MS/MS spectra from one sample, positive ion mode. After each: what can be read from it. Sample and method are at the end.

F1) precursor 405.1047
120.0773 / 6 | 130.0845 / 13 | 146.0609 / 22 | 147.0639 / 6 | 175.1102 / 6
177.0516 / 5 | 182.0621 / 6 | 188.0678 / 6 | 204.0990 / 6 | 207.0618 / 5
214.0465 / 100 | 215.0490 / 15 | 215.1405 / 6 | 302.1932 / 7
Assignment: [2M+Na]+ of C10H9NO3, probably (2-oxo-2,3-dihydro-1H-indol-3-yl)acetic acid, O=C(O)CC1C(O)=Nc2ccccc21. Likely class: Indoles and derivatives. Another ion of the same compound would help confirm this. RT 189 s.
Fragment ions: 120.0773: C6H11NNa+; 177.0516: C8H10NaO3+; 188.0678: C9H11NNaO2+; 214.0465: C10H9NNaO3+

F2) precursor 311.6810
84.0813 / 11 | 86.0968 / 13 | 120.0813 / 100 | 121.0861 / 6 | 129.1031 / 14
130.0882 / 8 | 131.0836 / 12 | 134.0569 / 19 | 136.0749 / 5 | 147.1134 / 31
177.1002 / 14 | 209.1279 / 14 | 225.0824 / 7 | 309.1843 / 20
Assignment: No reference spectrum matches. No confident formula. Fragments with one fitting formula: 86.0968 C5H12N+, 84.0813 C5H10N+. RT 195 s.

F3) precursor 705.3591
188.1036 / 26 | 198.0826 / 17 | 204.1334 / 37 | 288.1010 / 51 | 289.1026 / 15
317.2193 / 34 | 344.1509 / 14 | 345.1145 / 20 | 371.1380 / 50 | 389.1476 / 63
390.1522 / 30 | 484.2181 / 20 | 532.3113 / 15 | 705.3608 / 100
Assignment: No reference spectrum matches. No confident formula. RT 196 s.

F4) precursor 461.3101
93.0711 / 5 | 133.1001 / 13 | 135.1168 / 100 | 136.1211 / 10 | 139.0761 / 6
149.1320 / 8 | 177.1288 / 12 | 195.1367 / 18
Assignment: Tentative composition C24H45O8+. RT 198 s.
Fragment ions: 133.1001: C10H13+; 135.1168: C10H15+; 139.0761: C8H11O2+; 149.1320: C11H17+; 195.1367: C12H19O2+

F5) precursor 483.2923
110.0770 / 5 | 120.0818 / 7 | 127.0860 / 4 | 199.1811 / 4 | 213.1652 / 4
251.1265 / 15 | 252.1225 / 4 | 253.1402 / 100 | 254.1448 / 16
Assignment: Composition C24H44NaO8+; not identified further. A better scan would help confirm this. RT 199 s.
Fragment ions: 253.1402: C12H22NaO4+

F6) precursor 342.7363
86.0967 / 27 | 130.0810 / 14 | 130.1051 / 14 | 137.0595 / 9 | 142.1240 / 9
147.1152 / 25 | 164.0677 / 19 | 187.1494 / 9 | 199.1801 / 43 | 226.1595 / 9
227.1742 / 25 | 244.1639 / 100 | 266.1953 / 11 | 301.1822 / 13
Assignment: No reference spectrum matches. No confident formula. Fragments with one fitting formula: 86.0967 C5H12N+. Commonly read as 86.0967 (leucine or isoleucine immonium), though other structures fit. RT 199 s.

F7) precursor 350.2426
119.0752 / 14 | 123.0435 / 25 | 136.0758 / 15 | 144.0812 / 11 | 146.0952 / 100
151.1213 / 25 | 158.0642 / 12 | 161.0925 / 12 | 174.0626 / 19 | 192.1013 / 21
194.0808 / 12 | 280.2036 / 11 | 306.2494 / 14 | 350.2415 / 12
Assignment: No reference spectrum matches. Ranked ion formulas (unconfirmed): C19H32N3O3+, score 0.26. Fragments with one fitting formula: 144.0812 C10H10N+, 136.0758 C8H10NO+. Commonly read as 136.0758 (tyrosine immonium), though other structures fit. RT 202 s.

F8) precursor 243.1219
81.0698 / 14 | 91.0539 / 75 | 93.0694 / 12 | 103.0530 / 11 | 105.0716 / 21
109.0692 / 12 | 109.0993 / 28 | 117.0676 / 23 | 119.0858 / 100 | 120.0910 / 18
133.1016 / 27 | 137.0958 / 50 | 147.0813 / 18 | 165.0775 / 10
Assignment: Tentative composition C12H19O5+. A better scan would help confirm this. RT 204 s.
Fragment ions: 81.0698: C6H9+; 91.0539: C7H7+; 93.0694: C7H9+; 119.0858: C9H11+; 133.1016: C10H13+; 137.0958: C9H13O+

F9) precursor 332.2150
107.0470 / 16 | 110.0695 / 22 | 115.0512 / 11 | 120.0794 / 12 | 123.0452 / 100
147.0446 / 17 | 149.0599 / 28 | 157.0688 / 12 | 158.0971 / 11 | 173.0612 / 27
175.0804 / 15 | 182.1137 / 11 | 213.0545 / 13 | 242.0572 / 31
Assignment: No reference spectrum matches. No confident formula. Fragments with one fitting formula: 158.0971 C11H12N+. RT 207 s.

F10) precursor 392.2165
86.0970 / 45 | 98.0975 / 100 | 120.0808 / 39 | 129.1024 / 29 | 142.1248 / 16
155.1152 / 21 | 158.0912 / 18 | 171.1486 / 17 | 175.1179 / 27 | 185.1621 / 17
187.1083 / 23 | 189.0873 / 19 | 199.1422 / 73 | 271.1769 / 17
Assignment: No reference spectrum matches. No confident formula. Fragments with one fitting formula: 129.1024 C6H13N2O+, 120.0808 C8H10N+, 86.0970 C5H12N+. Commonly read as 120.0808 (phenylalanine immonium), 86.0970 (leucine or isoleucine immonium), though other structures fit. RT 209 s.

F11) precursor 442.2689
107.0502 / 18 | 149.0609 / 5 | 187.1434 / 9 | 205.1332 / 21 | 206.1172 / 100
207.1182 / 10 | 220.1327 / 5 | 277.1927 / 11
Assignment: C25H36N3O4+; most likely C25H35N3O4 as [M+H]+. No structure assigned. Likely class: Phenols. RT 210 s.
Chance of each structure for C25H35N3O4 [M+H]+: O=C(CCc1ccc(O)cc1)NCCCCNCCCNC(=O)CCc1ccc(O)cc1 (in silico) 9%; NCCCCN(CCCNC(=O)CCc1ccc(O)cc1)C(=O)CCc1ccc(O)cc1 (in silico) 8%; not listed 83%
Fragment ions: 187.1434: C9H19N2O2+; 205.1332: C12H17N2O+; 206.1172: C12H16NO2+; 220.1327: C13H18NO2+

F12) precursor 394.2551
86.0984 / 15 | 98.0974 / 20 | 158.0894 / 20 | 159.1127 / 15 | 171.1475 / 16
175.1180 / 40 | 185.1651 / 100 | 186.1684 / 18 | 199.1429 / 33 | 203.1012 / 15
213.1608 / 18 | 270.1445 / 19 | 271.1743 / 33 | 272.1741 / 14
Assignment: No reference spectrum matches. No confident formula. RT 211 s.

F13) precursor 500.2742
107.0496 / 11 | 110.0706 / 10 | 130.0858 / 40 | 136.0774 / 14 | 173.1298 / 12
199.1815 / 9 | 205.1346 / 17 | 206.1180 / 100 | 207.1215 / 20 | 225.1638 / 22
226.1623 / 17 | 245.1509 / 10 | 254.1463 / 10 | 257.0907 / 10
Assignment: Tentative composition C27H38N3O6+. RT 211 s.
Chance of each structure for C27H37N3O6 [M+H]+: O=C(CO)NCCCCN(CCCNC(=O)CCc1ccc(O)cc1)C(=O)CCc1ccc(O)cc1 (in silico) 13%; not listed 87%
Fragment ions: 107.0496: C7H7O+; 110.0706: C5H8N3+; 130.0858: C6H12NO2+; 206.1180: C12H16NO2+; 225.1638: C17H21+; 245.1509: C14H19N3O+•; 257.0907: C14H13N2O3+

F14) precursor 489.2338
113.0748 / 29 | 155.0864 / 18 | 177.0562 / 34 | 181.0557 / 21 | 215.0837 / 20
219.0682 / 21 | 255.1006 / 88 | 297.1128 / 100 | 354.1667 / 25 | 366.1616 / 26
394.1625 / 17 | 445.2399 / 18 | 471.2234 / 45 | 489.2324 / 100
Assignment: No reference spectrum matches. No confident formula. Precursor loses H2O to 471.2234. RT 212 s.

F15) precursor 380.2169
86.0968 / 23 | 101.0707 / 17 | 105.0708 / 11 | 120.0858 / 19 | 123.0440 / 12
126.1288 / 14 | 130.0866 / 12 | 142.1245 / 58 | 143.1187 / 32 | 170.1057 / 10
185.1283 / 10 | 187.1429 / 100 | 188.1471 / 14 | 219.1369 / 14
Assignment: Tentatively Thr-Ile-Phe, CCC(C)C(NC(=O)C(N)C(C)O)C(=O)NC(Cc1ccccc1)C(=O)O or a related isomer (C19H29N3O5, [M+H]+). Likely class: Polypeptides. A better scan would help confirm this. RT 213 s.
Chance of each structure for C19H29N3O5 [M+H]+: Thr-Ile-Phe, CCC(C)C(NC(=O)C(N)C(C)O)C(=O)NC(Cc1ccccc1)C(=O)O 7%; Ile-Thr-Phe, CCC(C)C(N)C(=O)NC(C(=O)NC(Cc1ccccc1)C(=O)O)C(C)O 4%; Leu-Thr-Phe, CC(C)CC(N)C(=O)NC(C(=O)NC(Cc1ccccc1)C(=O)O)C(C)O 4%; Thr-Leu-Phe, CC(C)CC(NC(=O)C(N)C(C)O)C(=O)NC(Cc1ccccc1)C(=O)O 3%; not listed 82%
Fragment ions: 86.0968: C5H12N+; 101.0707: C4H9N2O+; 123.0440: C7H7O2+; 130.0866: C6H12NO2+; 185.1283: C9H17N2O2+; 187.1429: C9H19N2O2+; 219.1369: C14H19O2+

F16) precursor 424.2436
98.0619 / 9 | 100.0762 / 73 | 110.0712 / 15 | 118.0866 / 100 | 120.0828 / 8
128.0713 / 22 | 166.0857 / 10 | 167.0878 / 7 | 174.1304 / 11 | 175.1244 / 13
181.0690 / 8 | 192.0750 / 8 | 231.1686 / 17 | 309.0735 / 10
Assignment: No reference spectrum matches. No confident formula. Fragments with one fitting formula: 128.0713 C6H10NO2+, 118.0866 C5H12NO2+, 100.0762 C5H10NO+. RT 214 s.

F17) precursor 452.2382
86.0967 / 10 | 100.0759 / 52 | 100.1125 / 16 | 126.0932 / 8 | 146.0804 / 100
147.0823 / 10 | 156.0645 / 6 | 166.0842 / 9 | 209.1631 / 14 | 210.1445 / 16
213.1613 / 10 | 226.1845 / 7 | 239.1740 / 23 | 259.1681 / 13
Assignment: C22H34N3O7+; most likely C22H33N3O7 as [M+H]+. No structure assigned. Likely class: Carboxylic acids and derivatives. A better scan would help confirm this. RT 216 s.
Fragment ions: 86.0967: C5H12N+; 100.0759: C5H10NO+; 100.1125: C6H14N+; 146.0804: C6H12NO3+; 156.0645: C7H10NO3+; 210.1445: C7H20N3O4+; 239.1740: C13H23N2O2+; 259.1681: C17H23O2+

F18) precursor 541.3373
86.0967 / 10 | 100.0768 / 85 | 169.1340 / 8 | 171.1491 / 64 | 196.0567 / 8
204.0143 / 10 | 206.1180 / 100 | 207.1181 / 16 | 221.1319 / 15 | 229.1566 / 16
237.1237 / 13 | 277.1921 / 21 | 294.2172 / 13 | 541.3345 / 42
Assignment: C30H45N4O5+; most likely C30H44N4O5 as [M+H]+. No structure assigned. Likely class: Phenols. RT 218 s.
Chance of each structure for C30H44N4O5 [M+H]+: CC(=O)NCCCNCCCCN(CCCNC(=O)CCc1ccc(O)cc1)C(=O)CCc1ccc(O)cc1 (in silico) 20%; not listed 80%
Fragment ions: 86.0967: C5H12N+; 169.1340: C9H17N2O+; 171.1491: C9H19N2O+; 206.1180: C12H16NO2+; 221.1319: C17H17+; 229.1566: C14H19N3+•; 237.1237: C12H17N2O3+; 277.1921: C16H25N2O2+; 294.2172: C16H28N3O2+; 541.3345: C30H45N4O5+ precursor

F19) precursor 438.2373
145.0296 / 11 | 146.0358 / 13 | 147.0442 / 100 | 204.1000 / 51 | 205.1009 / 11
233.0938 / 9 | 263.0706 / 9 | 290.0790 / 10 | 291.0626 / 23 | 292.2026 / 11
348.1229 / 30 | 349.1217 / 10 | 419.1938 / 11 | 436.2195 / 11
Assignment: [M+H]+ of C25H31N3O4; best candidate, uncertain: Dicoumaroyl Spermidine, O=C(C=Cc1ccc(O)cc1)NCCCCNCCCNC(=O)C=Cc1ccc(O)cc1. RT 226 s.

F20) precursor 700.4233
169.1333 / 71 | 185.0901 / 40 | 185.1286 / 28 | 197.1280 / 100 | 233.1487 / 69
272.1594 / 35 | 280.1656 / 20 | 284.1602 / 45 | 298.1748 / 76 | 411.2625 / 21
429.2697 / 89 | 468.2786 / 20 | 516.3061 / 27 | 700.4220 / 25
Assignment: Tentative composition C32H58N7O10+. RT 228 s.
Fragment ions: 169.1333: C9H17N2O+; 185.0901: C6H11N5O2+•; 185.1286: C9H17N2O2+; 197.1280: C10H17N2O2+; 233.1487: C10H21N2O4+; 272.1594: C12H22N3O4+; 280.1656: C14H22N3O3+; 298.1748: C14H24N3O4+; 411.2625: C22H37NO6+•; 700.4220: C32H58N7O10+ precursor

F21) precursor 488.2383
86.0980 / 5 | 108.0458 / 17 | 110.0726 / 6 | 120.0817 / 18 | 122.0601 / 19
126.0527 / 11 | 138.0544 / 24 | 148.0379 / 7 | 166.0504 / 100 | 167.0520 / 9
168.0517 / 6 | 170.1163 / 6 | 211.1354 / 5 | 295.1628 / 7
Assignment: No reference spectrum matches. No confident formula. Fragments with one fitting formula: 122.0601 C7H8NO+. RT 233 s.

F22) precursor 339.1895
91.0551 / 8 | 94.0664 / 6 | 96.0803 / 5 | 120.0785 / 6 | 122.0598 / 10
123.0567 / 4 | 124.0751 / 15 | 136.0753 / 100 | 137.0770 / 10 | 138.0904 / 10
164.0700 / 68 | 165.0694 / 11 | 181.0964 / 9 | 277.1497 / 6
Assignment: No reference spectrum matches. Ranked ion formulas (unconfirmed): C17H27N2O5+, score 0.11. Fragments with one fitting formula: 91.0551 C7H7+. RT 234 s.

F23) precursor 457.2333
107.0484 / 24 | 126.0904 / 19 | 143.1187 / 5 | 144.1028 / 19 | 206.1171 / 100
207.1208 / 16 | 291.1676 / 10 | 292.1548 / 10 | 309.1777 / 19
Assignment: Tentative composition C25H33N2O6+. RT 237 s.
Chance of each structure for C25H32N2O6 [M+H]+: O=C(O)CCCN(CCCNC(=O)CCc1ccc(O)cc1)C(=O)CCc1ccc(O)cc1 (in silico) 12%; not listed 88%
Fragment ions: 107.0484: C7H7O+; 126.0904: C7H12NO+; 206.1171: C12H16NO2+; 292.1548: C16H22NO4+

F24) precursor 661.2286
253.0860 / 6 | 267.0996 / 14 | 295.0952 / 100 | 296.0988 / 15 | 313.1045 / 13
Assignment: Tentative composition C36H37O12+. RT 243 s.
Fragment ions: 253.0860: C16H13O3+; 267.0996: C17H15O3+; 295.0952: C18H15O4+

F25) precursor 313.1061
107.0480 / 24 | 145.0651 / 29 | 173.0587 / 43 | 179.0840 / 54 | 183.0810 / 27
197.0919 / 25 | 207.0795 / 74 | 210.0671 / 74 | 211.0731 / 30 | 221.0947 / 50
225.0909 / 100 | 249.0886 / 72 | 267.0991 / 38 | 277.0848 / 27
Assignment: C18H17O5+; most likely C18H16O5 as [M+H]+. No structure assigned. RT 244 s.
Fragment ions: 107.0480: C7H7O+; 145.0651: C10H9O+; 173.0587: C11H9O2+; 183.0810: C13H11O+; 207.0795: C15H11O+; 210.0671: C14H10O2+•; 221.0947: C16H13O+; 225.0909: C15H13O2+; 277.0848: C18H13O3+

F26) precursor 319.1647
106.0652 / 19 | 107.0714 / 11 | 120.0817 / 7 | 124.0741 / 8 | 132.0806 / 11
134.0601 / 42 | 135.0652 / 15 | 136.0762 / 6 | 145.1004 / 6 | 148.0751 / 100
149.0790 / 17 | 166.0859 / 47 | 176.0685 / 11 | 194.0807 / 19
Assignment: C17H23N2O4+; most likely C17H22N2O4 as [M+H]+. No structure assigned. RT 245 s.
Fragment ions: 106.0652: C7H8N+; 132.0806: C9H10N+; 134.0601: C8H8NO+; 136.0762: C8H10NO+; 145.1004: C11H13+; 148.0751: C9H10NO+; 166.0859: C9H12NO2+; 194.0807: C10H12NO3+

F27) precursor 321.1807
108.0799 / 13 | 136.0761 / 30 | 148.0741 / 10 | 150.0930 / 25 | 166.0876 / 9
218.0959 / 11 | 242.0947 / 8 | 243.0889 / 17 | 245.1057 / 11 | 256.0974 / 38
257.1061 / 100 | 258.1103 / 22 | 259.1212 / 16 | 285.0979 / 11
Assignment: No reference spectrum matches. No confident formula. Fragments with one fitting formula: 136.0761 C8H10NO+, 108.0799 C7H10N+. Commonly read as 136.0761 (tyrosine immonium), though other structures fit. RT 253 s.

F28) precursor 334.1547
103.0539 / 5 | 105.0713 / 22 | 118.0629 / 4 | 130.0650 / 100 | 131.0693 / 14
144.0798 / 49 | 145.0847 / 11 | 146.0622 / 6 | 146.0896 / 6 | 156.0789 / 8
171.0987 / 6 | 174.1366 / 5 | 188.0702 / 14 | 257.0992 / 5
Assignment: C20H20N3O2+; most likely C20H19N3O2 as [M+H]+. No structure assigned. Likely class: Indoles and derivatives. RT 255 s.
Chance of each structure for C20H19N3O2 [M+H]+: O=C(O)C(Cc1c[nH]c2ccccc12)NCc1c[nH]c2ccccc12 30%; CC1(OC(=O)C(N)Cc2c[nH]c3ccccc23)C=Nc2ccccc21 5%; not listed 65%
Fragment ions: 103.0539: C8H7+; 130.0650: C9H8N+; 144.0798: C10H10N+; 188.0702: C11H10NO2+

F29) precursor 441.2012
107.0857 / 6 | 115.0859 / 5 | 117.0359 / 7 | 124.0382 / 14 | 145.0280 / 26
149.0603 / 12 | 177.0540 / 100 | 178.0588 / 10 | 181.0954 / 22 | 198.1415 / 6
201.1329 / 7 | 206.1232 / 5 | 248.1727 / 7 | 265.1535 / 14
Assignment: [M+H]+ of C24H28N2O6; probably Diferuloyl putrescine, COc1cc(C=CC(=O)NCCCCNC(=O)C=Cc2ccc(O)c(OC)c2)ccc1O or a near isomer. Likely class: Cinnamic acids and derivatives. RT 255 s.
Chance of each structure for C24H28N2O6 [M+H]+: Diferuloyl putrescine, COc1cc(C=CC(=O)NCCCCNC(=O)C=Cc2ccc(O)c(OC)c2)ccc1O 45%; COc1ccc(C=CC(=O)NCCCCNC(=O)C=Cc2ccc(OC)c(O)c2)cc1O 4%; COc1cc(C=CC(=O)N(CCCCN)C(=O)C=Cc2ccc(O)c(OC)c2)ccc1O 3%; not listed 48%
Fragment ions: 107.0857: C8H11+; 115.0859: C5H11N2O+; 124.0382: C6H6NO2+; 145.0280: C9H5O2+; 149.0603: C9H9O2+; 177.0540: C10H9O3+; 265.1535: C14H21N2O3+

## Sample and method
Source: Mus musculus
Acquired on: maXis
Preparation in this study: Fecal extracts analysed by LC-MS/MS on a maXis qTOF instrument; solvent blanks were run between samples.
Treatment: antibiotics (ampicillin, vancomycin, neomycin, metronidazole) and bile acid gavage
Material: feces
Time: before antibiotics
Method: maXis qTOF, LC-MS/MS
Title: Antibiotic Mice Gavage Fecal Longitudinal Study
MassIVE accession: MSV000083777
